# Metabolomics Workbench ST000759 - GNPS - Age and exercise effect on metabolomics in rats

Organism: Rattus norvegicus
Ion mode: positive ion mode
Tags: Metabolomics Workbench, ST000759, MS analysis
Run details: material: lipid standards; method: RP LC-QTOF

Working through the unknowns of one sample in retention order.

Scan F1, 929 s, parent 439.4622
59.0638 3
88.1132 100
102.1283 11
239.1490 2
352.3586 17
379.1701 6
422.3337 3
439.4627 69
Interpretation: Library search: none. Ranked ion formulas (unconfirmed): C28H59N2O+ (59% of fragment height). By mass alone: 102.1283 C6H16N+, 88.1132 C5H14N+.

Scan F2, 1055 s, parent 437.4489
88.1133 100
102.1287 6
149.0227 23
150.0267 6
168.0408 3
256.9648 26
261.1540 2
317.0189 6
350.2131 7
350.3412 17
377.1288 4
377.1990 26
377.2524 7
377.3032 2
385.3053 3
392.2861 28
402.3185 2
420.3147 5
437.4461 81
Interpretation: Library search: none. Formula: undetermined. By mass alone: 102.1287 C6H16N+, 88.1133 C5H14N+.

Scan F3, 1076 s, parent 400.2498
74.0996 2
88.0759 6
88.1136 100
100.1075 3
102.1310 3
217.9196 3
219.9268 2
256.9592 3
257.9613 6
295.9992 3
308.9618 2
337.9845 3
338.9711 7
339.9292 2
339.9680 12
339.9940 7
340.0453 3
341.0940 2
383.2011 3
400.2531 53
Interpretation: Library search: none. Formula: undetermined. By mass alone: 88.1136 C5H14N+, 88.0759 C4H10NO+.

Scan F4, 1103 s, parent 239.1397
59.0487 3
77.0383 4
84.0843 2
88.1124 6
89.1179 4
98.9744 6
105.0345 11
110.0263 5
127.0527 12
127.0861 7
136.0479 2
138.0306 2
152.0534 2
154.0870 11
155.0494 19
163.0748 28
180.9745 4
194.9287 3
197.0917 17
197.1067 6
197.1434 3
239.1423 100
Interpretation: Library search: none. Ranked ion formulas (unconfirmed): C12H19N2O3+ (65% of fragment height). Precursor loses C3H6 to 197.0917. By mass alone: 88.1124 C5H14N+, 59.0487 C3H7O+.

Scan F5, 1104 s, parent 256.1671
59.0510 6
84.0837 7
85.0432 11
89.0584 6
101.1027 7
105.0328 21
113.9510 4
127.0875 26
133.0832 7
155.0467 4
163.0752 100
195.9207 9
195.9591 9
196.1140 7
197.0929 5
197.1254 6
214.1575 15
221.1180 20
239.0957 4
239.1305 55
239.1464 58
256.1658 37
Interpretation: Best ion formula, uncertain: C12H22N3O3+. This scan alone may not settle the call.

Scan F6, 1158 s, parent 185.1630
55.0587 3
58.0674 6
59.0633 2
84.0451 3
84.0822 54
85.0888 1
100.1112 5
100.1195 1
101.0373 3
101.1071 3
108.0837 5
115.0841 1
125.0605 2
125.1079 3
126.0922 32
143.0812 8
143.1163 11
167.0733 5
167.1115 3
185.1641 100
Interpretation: Best ion formula, uncertain: C10H21N2O+. (p = 0.89).
Peak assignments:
185.1641 = precursor
143.1163 = C7H15N2O+ (C3H6 lost)
126.0922 = C7H12NO+ (C3H9N lost)
125.1079 = C7H13N2+ (C3H8O lost)
101.1071 = C5H13N2+ (C5H8O lost)
100.1112 = C6H14N+ (C4H7NO lost)
84.0822 = C5H10N+
84.0451 = C4H6NO+
